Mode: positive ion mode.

{"SpectrumId": "F1", "PrecursorMz": 377.1440, "PrecursorCharge": "1+", "mz": [85.029, 95.049, 97.029, 123.044, 127.039, 140.047, 145.050, 155.070, 166.050, 180.087, 181.049, 199.060, 217.081, 319.138, 360.116, 377.142], "intensity": [103, 45, 30, 123, 31, 436, 36, 648, 55, 63, 86, 999, 35, 65, 55, 659], "assignment": ["C4H5O2+", "C6H7O+", "", "C7H7O2+", "", "C7H8O3+•", "", "C8H11O3+", "", "", "C9H9O4+", "C9H11O5+", "", "C14H23O8+", "", "C16H25O10+ precursor"]}
Assignment: Tentative composition C16H25O10+. (p = 0.53). Retention 1.1 min.

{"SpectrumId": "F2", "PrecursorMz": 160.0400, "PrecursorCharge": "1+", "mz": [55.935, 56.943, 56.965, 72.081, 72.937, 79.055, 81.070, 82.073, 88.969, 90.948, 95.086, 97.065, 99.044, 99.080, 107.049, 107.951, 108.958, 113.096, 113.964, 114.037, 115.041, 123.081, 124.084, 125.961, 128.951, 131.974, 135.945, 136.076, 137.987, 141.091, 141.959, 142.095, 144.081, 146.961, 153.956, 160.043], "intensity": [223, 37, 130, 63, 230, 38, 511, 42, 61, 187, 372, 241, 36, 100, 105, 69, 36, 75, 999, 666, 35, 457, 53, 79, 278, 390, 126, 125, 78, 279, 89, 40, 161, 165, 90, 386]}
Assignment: Fragments with one fitting formula: 97.065 C6H9O+, 81.070 C6H9+. No confident formula. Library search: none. Retention 1.3 min.

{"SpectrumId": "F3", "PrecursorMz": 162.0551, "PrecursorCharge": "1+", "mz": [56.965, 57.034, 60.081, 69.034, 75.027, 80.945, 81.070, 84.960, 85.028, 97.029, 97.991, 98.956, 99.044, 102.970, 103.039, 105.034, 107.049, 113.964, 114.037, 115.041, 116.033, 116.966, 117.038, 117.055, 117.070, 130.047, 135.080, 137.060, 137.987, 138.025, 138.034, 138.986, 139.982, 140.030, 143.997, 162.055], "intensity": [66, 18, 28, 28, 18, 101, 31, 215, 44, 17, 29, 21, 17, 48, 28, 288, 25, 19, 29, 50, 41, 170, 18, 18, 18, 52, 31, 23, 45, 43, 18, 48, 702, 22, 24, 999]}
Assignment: Ion formula C9H8NO2+; adduct and structure open. This scan alone may not settle the call. Retention 1.5 min.

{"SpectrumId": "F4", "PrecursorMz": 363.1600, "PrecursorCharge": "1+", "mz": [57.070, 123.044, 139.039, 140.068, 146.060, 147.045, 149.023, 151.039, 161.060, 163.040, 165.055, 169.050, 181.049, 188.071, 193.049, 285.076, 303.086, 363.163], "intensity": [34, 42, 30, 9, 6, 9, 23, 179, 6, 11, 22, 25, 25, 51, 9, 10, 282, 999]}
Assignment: Fragments with one fitting formula: 123.044 C7H7O2+, 57.070 C4H9+. No confident formula. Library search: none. Retention 1.0 min.

{"SpectrumId": "F5", "PrecursorMz": 274.2014, "PrecursorCharge": "1+", "mz": [61.040, 69.070, 72.081, 73.065, 81.070, 84.081, 84.960, 85.029, 87.044, 97.065, 98.097, 99.080, 101.060, 114.091, 115.075, 115.086, 118.086, 142.087, 142.123, 151.075, 159.029, 159.114, 160.134, 167.069, 169.086, 179.202, 187.027, 193.086, 214.917, 215.090, 221.117, 232.928, 239.129, 241.087, 250.938, 274.201], "intensity": [10, 64, 31, 10, 216, 12, 10, 49, 9, 11, 11, 86, 8, 102, 12, 8, 11, 41, 20, 24, 60, 9, 69, 9, 10, 8, 8, 8, 8, 12, 12, 31, 9, 10, 12, 999], "assignment": ["", "C5H9+", "C4H10N+", "C4H9O+", "C6H9+", "C5H10N+", "", "C4H5O2+", "C4H7O2+", "C6H9O+", "C6H12N+", "C6H11O+", "", "C6H12NO+", "C6H11O2+", "", "C5H12NO2+", "C7H12NO2+", "C8H16NO+", "", "", "", "C8H18NO2+", "", "", "", "", "", "", "", "", "", "", "", "", "C14H28NO4+ precursor"]}
Assignment: Likely formula C14H27NO4 ([M+H]+, ion C14H28NO4+). (p = 0.71). Retention 1.1 min.

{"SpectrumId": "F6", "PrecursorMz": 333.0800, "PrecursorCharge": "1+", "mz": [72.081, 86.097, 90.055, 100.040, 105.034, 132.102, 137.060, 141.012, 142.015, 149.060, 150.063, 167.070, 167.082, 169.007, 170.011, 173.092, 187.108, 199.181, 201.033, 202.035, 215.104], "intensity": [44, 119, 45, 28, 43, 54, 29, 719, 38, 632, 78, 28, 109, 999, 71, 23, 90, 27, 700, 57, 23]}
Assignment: Fragments with one fitting formula: 132.102 C6H14NO2+, 86.097 C5H12N+. No confident formula. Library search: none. Retention 1.2 min.

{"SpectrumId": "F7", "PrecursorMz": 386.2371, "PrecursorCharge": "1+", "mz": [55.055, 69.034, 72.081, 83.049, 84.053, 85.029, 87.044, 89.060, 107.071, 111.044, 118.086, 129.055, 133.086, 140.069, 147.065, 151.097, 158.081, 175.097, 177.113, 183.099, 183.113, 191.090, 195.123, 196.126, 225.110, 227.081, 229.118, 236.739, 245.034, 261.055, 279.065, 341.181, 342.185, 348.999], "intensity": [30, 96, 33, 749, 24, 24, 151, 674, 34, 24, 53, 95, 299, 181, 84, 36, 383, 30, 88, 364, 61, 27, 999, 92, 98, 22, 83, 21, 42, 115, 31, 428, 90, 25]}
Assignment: Losses from the precursor: C2H7N to 341.181. Fragments with one fitting formula: 158.081 C7H12NO3+, 133.086 C6H13O3+, 129.055 C6H9O3+, 118.086 C5H12NO2+, 89.060 C4H9O2+, 87.044 C4H7O2+, 83.049 C5H7O+, 69.034 C4H5O+. Commonly read as 133.086 (polyethylene glycol unit), 89.060 (polyethylene glycol unit), though other structures fit. No confident formula. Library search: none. Retention 1.0 min.

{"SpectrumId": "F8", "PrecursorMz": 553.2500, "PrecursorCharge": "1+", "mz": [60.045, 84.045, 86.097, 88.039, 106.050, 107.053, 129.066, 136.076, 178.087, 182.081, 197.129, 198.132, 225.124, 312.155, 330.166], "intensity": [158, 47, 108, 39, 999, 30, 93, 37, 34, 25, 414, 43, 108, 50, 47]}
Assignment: Fragments with one fitting formula: 129.066 C5H9N2O2+, 106.050 C3H8NO3+, 86.097 C5H12N+, 60.045 C2H6NO+. Candidate ion formulas, none certain: C25H37N4O10+ (93% of fragment height). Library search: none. Retention 1.3 min.

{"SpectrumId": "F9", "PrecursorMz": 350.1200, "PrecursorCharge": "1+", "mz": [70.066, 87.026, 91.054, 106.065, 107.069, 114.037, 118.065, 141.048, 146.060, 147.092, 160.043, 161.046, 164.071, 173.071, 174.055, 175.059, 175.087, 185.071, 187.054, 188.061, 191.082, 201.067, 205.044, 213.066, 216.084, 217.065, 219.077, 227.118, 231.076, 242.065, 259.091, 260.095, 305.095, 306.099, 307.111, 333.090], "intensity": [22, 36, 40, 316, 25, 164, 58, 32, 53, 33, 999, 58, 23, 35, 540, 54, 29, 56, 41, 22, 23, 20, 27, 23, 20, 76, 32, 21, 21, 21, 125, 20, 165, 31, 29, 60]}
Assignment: Candidate ion formulas, none certain: C13H24N3O4S2+ (82% of fragment height); C21H20NO2S+ (66% of fragment height). Top candidate: [M+H]+ of C13H23N3O4S2. Assuming C13H24N3O4S2+: main product ions: 217.065 C8H13N2O3S+, 187.054 C7H11N2O2S+, 185.071 C11H9N2O+, 174.055 C10H8NO2+, 160.043 C6H10NO2S+, 146.060 C9H8NO+, 118.065 C8H8N+, 114.037 C5H8NS+, 106.065 C7H8N+, 91.054 C7H7+. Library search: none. Retention 1.3 min.

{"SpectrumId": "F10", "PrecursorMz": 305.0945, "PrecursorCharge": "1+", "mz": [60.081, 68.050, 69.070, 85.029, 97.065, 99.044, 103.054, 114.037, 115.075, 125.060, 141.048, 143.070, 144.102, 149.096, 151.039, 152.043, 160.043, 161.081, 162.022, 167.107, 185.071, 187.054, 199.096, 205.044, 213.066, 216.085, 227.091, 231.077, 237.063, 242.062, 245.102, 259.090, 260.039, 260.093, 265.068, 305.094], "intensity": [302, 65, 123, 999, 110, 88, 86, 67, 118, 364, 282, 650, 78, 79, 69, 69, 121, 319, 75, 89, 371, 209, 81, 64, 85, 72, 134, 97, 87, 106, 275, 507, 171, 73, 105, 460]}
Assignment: Losses from the precursor: CH2O2 to 259.090. Fragments with one fitting formula: 149.096 C10H13O+, 125.060 C7H9O2+, 103.054 C8H7+, 99.044 C5H7O2+, 97.065 C6H9O+, 85.029 C4H5O2+, 69.070 C5H9+, 68.050 C4H6N+, 60.081 C3H10N+. Commonly read as 85.029 (the acylcarnitine marker), though other structures fit. Candidate ion formulas, none certain: C15H17N2O3S+ (74% of fragment height). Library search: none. Retention 1.4 min.

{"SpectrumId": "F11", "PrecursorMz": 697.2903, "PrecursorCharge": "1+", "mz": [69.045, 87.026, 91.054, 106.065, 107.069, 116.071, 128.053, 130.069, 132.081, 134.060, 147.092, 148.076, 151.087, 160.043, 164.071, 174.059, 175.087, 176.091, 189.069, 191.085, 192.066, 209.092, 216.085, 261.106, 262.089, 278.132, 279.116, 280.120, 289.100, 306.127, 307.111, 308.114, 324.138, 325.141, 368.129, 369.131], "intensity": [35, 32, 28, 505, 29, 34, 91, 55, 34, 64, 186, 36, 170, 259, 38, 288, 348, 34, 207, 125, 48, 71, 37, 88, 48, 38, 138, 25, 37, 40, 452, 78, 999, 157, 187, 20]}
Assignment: Fragments with one fitting formula: 151.087 C8H11N2O+, 147.092 C9H11N2+, 106.065 C7H8N+. No confident formula. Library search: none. Retention 1.3 min.

{"SpectrumId": "F12", "PrecursorMz": 357.1278, "PrecursorCharge": "1+", "mz": [69.034, 70.065, 84.045, 85.029, 87.044, 89.060, 97.028, 102.055, 116.071, 117.074, 120.044, 121.048, 133.086, 134.060, 140.068, 148.060, 162.055, 183.113, 195.077, 196.080, 198.055, 241.082, 273.087, 323.170, 341.182], "intensity": [59, 132, 163, 116, 40, 70, 20, 50, 766, 41, 999, 83, 38, 72, 80, 56, 69, 52, 468, 42, 70, 40, 20, 47, 47], "assignment": ["C4H5O+", "C4H8N+", "C4H6NO+", "C4H5O2+", "C4H7O2+", "C4H9O2+", "", "C4H8NO2+", "C5H10NO2+", "", "C7H6NO+", "", "", "C8H8NO+", "", "C5H10NO4+", "C9H8NO2+", "C9H15N2O2+", "C9H11N2O3+", "", "C12H8NO2+", "", "", "", ""]}
Assignment: Likely formula C15H20N2O8 ([M+H]+, ion C15H21N2O8+). (p = 0.89). Retention 0.9 min.
Ranked candidates for C15H20N2O8 [M+H]+: O=C(O)CNC(=O)c1ccccc1NC1OC(CO)C(O)C(O)C1O (in silico) (13%); O=C(O)CNC(=O)c1ccc(NC2OC(CO)C(O)C(O)C2O)cc1 (in silico) (3%); other (84%)

{"SpectrumId": "F13", "PrecursorMz": 735.2473, "PrecursorCharge": "1+", "mz": [69.045, 87.026, 91.054, 100.039, 106.065, 107.069, 116.071, 128.053, 130.069, 132.081, 134.060, 147.092, 148.076, 151.087, 160.043, 164.071, 174.059, 175.087, 176.090, 189.069, 191.085, 192.066, 209.092, 216.084, 261.106, 262.088, 278.132, 279.115, 289.101, 306.126, 307.111, 308.114, 324.138, 325.141, 368.128, 369.131], "intensity": [30, 29, 28, 21, 488, 25, 37, 100, 49, 31, 64, 167, 29, 164, 235, 39, 282, 321, 25, 178, 118, 56, 86, 40, 79, 43, 33, 159, 34, 42, 444, 60, 999, 163, 147, 31], "assignment": ["", "", "", "", "C7H8N+", "", "", "C6H10NS+", "C6H12NS+", "", "C8H8NO+", "C9H11N2+", "", "C8H11N2O+", "C6H10NO2S+", "", "C7H12NO2S+", "C10H11N2O+", "", "", "", "C10H10NO3+", "C10H13N2O3+", "C13H14NS+", "", "C5H16N3O9+", "", "C14H19N2O2S+", "", "", "", "", "", "", "", ""]}
Assignment: Tentative composition C32H43N6O10S2+. (p = 0.89). Retention 1.3 min.
Ranked candidates for C16H21N3O5S [2M+H]+: CC1(C)SC(C(NC(=O)C(N)c2ccccc2)C(=O)O)NC1C(=O)O (30%); other (70%)

{"SpectrumId": "F14", "PrecursorMz": 430.2295, "PrecursorCharge": "1+", "mz": [60.045, 70.066, 71.069, 86.097, 87.044, 89.060, 127.087, 132.102, 140.068, 145.061, 145.822, 155.082, 172.072, 173.130, 184.109, 189.125, 201.124, 202.081, 212.103, 215.114, 219.135, 251.138, 271.141, 276.154, 281.123, 299.135, 315.166, 385.057, 412.216, 413.218, 430.231], "intensity": [20, 999, 21, 107, 77, 27, 103, 107, 169, 37, 21, 345, 85, 21, 20, 24, 75, 20, 249, 27, 41, 23, 38, 20, 110, 160, 33, 21, 35, 23, 351], "assignment": ["", "C4H8N+", "", "C5H12N+", "C4H7O2+", "", "C6H11N2O+", "C6H14NO2+", "C5H8N4O+•", "", "", "C7H11N2O2+", "C6H10N3O3+", "", "", "", "C9H17N2O3+", "", "C9H14N3O3+", "", "C9H19N2O4+", "", "", "", "C12H17N4O4+", "C12H19N4O5+", "", "", "", "", "C18H32N5O7+ precursor"]}
Assignment: Tentative composition C18H32N5O7+. (p = 0.90). Retention 1.2 min.

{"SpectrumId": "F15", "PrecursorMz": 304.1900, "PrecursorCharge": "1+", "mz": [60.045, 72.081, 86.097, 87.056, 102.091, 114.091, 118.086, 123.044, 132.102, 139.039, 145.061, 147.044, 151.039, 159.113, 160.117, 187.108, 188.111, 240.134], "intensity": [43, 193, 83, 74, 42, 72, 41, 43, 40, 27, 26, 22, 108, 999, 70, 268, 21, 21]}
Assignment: Fragments with one fitting formula: 114.091 C6H12NO+, 87.056 C3H7N2O+, 86.097 C5H12N+, 72.081 C4H10N+. No confident formula. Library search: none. Retention 0.9 min.

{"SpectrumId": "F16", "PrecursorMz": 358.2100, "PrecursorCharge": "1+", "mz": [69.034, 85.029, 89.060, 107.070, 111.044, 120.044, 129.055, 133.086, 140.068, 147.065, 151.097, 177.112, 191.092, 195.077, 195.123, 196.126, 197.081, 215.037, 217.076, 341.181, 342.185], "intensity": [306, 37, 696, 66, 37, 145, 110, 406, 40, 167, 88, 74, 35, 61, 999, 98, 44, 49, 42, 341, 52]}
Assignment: Fragments with one fitting formula: 133.086 C6H13O3+, 107.070 C4H11O3+, 89.060 C4H9O2+, 69.034 C4H5O+. Commonly read as 133.086 (polyethylene glycol unit), 89.060 (polyethylene glycol unit), though other structures fit. No confident formula. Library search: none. Retention 1.0 min.

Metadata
Sample origin: Homo sapiens
Mass spectrometer: Q Exactive
Study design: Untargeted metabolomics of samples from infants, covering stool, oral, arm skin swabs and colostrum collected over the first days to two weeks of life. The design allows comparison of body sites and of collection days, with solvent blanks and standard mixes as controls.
Time: day 5
Material: feces
Extract: ethanol-water (9:1)
Method: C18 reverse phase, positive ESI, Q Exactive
Keywords: SEED, untargeted metabolomics, fecal
